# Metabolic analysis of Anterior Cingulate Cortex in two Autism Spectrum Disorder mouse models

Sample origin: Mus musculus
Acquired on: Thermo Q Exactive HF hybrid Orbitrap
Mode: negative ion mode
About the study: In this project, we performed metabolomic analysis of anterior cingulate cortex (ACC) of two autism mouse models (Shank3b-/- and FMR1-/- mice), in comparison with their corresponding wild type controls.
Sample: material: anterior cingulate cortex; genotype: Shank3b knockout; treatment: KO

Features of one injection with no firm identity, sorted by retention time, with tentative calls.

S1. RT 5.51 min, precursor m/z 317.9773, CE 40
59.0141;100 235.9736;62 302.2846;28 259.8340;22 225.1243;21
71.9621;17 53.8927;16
Probably not a sample metabolite as such: salt cluster ion, C6H11NO8PNaK-. A better scan would help confirm this. Estimated probability 0.93.

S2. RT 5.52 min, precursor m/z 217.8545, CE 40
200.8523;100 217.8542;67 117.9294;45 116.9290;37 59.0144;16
Reads as inorganic or metal-containing ion. Estimated probability 0.80.

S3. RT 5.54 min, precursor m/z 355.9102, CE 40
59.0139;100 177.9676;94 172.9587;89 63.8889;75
Reads as inorganic or metal-containing ion. Estimated probability 0.65.

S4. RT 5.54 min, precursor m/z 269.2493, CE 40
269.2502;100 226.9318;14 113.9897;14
The ion is C17H33O2-. A better scan would help confirm this.

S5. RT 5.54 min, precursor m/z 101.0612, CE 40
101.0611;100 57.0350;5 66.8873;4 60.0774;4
Likely formula C5H10O2 ([M-H]-, ion C5H9O2-). The spectrum may be mixed.

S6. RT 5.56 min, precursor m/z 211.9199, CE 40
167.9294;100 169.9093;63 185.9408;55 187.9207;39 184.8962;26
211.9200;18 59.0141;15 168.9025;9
Reads as inorganic or metal-containing ion. Estimated probability 0.80.

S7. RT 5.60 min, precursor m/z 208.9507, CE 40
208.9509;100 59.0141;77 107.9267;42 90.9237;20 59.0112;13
Reads as inorganic or metal-containing ion. A better scan would help confirm this. Estimated probability 0.78.

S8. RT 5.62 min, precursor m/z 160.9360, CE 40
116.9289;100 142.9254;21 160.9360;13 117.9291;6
Reads as inorganic or metal-containing ion. Estimated probability 0.80.

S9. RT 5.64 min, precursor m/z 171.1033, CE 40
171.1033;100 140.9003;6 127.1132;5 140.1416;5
The ion is C9H15O3-.

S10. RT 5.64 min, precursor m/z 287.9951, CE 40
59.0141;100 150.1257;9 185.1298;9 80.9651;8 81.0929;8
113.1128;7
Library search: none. Formula: undetermined.

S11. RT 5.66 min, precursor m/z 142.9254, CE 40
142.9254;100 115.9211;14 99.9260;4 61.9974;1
Best ion formula, uncertain: C3BrN2-. A better scan would help confirm this.

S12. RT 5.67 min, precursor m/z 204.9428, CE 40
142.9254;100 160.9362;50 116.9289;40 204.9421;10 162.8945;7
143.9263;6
Reads as inorganic or metal-containing ion. Estimated probability 0.80.

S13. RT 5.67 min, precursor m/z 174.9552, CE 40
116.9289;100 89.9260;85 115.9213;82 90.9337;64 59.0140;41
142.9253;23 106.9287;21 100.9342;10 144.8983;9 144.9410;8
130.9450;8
Reads as inorganic or metal-containing ion. Estimated probability 0.80. The spectrum may be mixed.

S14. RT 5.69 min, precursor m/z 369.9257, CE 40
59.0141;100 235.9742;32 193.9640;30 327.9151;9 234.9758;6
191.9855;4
Reads as inorganic or metal-containing ion. Estimated probability 0.80.

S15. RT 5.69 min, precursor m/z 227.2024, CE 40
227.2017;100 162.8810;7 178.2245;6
Best ion formula, uncertain: C14H27O2-. A better scan would help confirm this.

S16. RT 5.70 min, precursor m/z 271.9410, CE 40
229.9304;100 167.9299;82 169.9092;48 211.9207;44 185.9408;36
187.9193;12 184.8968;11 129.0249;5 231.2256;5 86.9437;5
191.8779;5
Reads as inorganic or metal-containing ion. Estimated probability 0.80.
